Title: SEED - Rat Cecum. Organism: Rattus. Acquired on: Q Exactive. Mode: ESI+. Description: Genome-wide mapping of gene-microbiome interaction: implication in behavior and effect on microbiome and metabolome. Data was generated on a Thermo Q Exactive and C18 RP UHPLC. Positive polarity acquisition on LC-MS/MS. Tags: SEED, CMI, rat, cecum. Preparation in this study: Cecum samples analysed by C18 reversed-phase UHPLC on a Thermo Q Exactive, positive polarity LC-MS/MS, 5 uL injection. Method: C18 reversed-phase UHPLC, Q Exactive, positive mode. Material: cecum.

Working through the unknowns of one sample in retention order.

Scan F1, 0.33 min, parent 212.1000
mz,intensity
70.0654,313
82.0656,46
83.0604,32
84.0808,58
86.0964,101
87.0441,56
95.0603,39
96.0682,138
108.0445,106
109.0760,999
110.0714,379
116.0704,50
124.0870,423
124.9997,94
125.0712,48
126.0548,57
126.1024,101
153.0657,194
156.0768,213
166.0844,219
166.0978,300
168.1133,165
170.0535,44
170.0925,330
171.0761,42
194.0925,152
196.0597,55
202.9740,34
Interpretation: Low-mass fragments fit 156.0768 C6H10N3O2+, 126.1024 C6H12N3+, 116.0704 C5H10NO2+, 87.0441 C4H7O2+, 86.0964 C5H12N+, 84.0808 C5H10N+, 70.0654 C4H8N+. Commonly read as 70.0654 (proline immonium), though other structures fit. Ranked ion formulas (unconfirmed): C7H15N3NaO3+, score 0.17.

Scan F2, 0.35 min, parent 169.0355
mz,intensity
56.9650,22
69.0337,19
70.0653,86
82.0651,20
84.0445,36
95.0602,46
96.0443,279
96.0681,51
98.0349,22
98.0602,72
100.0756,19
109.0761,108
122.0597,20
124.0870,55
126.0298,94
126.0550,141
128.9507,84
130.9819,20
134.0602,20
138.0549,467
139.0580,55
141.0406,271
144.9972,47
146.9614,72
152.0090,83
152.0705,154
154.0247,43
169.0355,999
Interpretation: Composition C5H5N4O3+; not identified further.

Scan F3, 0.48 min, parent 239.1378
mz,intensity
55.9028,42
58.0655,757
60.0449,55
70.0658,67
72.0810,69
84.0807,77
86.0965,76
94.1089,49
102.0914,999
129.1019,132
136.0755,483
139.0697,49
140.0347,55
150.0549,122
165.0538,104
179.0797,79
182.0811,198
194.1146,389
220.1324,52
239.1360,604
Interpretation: Low-mass fragments fit 140.0347 C6H6NO3+, 136.0755 C8H10NO+, 102.0914 C5H12NO+, 86.0965 C5H12N+, 84.0807 C5H10N+, 72.0810 C4H10N+, 70.0658 C4H8N+, 60.0449 C2H6NO+, 58.0655 C3H8N+. Commonly read as 136.0755 (tyrosine immonium), though other structures fit. Ranked ion formulas (unconfirmed): C12H19N2O3+, score 0.26.

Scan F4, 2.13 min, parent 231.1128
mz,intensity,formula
72.0810,222,C4H10N+
76.0500,38,
84.9597,78,
115.8732,53,
186.0924,55,
213.1001,68,
214.0859,999,C13H12NO2+
217.8872,55,
220.1104,54,
231.1121,788,C13H15N2O2+ (precursor)
Interpretation: Composition C13H15N2O2+; not identified further. This scan alone may not settle the call.

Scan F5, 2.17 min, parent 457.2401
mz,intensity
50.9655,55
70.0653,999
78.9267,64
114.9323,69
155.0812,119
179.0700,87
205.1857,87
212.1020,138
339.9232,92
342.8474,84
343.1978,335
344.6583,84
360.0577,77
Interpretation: Low-mass fragments fit 155.0812 C7H11N2O2+, 70.0653 C4H8N+. Commonly read as 70.0653 (proline immonium), though other structures fit. Ranked ion formulas (unconfirmed): C19H33N6O7+, score 0.08.

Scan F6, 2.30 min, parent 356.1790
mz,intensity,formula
70.0652,21,C4H8N+
84.0810,27,C5H10N+
86.0967,29,C5H12N+
91.9160,17,
118.0528,17,C7H6N2+•
269.1455,36,
282.1404,31,
312.1522,84,C12H23N3NaO5+
326.1677,120,C13H25N3NaO5+
356.1789,999,C14H27N3NaO6+ (precursor)
Interpretation: Likely formula C14H27N3O6 ([M+Na]+, ion C14H27N3NaO6+).

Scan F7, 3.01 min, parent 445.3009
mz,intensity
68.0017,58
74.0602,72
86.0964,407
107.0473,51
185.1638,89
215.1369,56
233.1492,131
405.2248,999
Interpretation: Composition C21H41N4O6+; not identified further. This scan alone may not settle the call. Some main peaks are unassigned, so the spectrum may be mixed.

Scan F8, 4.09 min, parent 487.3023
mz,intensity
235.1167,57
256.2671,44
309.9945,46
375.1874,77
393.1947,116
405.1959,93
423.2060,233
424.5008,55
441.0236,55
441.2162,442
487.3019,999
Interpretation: Tentative composition C27H44NaO6+. This scan alone may not settle the call.

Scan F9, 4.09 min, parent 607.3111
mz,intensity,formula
66.9801,25,
124.0758,105,C7H10NO+
180.1016,999,C10H14NO2+
181.1033,26,
202.8187,28,
238.2426,28,
248.2386,28,
293.8088,34,
301.1532,41,C17H21N2O3+
303.1698,390,C17H23N2O3+
468.0844,34,
Interpretation: Likely formula C33H42N4O7 ([M+H]+, ion C33H43N4O7+). Class: Tetrapyrroles and derivatives.

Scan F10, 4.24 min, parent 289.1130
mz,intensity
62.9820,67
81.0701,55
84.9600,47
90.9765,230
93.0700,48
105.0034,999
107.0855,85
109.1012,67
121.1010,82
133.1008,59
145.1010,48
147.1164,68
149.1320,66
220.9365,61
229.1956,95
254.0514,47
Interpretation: Low-mass fragments fit 81.0701 C6H9+.

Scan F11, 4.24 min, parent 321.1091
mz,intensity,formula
50.9932,18,
69.0583,23,
93.0571,21,
95.0852,22,C7H11+
109.1015,26,C8H13+
169.1013,43,C13H13+
176.2110,24,
195.1169,33,C15H15+
213.1269,101,C15H17O+
277.1946,45,
284.7905,23,
321.1089,999,C18H18NaO4+ (precursor)
Interpretation: Tentative composition C18H18NaO4+.
Candidates for C18H18O4 [M+Na]+, with the chance of each: metochalcone, COc1ccc(C=CC(=O)c2ccc(OC)cc2OC)cc1 (0.29); something else (0.71)

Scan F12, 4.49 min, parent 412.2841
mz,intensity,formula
76.0394,655,C2H6NO2+
81.0700,157,C6H9+
95.0854,195,C7H11+
107.0855,235,C8H11+
131.0853,149,C10H11+
133.1010,165,C10H13+
135.1166,85,C10H15+
147.1171,85,C11H15+
157.1011,98,C12H13+
158.0807,327,C7H12NO3+
159.1168,238,C12H15+
161.1322,178,C12H17+
185.1328,204,C14H17+
187.1472,85,C14H19+
199.1478,202,C15H19+
209.1325,590,C16H17+
211.1476,222,C16H19+
213.1637,319,C16H21+
225.1636,167,C17H21+
227.1441,337,
227.1798,190,C17H23+
229.1594,83,C16H21O+
295.2410,83,C22H31+
319.2423,704,C24H31+
320.2448,87,
337.2522,929,C24H33O+
338.2547,158,
412.2836,999,C26H38NO3+ (precursor)
Interpretation: Likely formula C26H41NO5 ([M+H-2H2O]+, ion C26H38NO3+). Class: Steroids and steroid derivatives.

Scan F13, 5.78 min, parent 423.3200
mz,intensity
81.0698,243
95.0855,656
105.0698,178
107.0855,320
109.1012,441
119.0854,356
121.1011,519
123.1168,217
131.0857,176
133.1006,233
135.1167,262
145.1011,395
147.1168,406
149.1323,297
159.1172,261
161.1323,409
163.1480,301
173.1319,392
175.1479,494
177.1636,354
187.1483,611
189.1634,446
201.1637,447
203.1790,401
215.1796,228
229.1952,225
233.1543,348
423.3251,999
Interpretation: Low-mass fragments fit 173.1319 C13H17+, 163.1480 C12H19+, 161.1323 C12H17+, 159.1172 C12H15+, 149.1323 C11H17+, 147.1168 C11H15+, 145.1011 C11H13+, 135.1167 C10H15+, 133.1006 C10H13+, 131.0857 C10H11+, 123.1168 C9H15+, 121.1011 C9H13+, 119.0854 C9H11+, 109.1012 C8H13+, 107.0855 C8H11+, 105.0698 C8H9+, 95.0855 C7H11+, 81.0698 C6H9+.

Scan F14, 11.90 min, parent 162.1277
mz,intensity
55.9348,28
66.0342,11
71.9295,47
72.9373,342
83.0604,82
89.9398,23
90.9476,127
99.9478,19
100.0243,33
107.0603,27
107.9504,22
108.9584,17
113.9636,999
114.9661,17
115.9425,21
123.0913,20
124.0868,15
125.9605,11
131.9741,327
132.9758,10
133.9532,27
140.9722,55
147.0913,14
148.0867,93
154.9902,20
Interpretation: No confident match or formula.
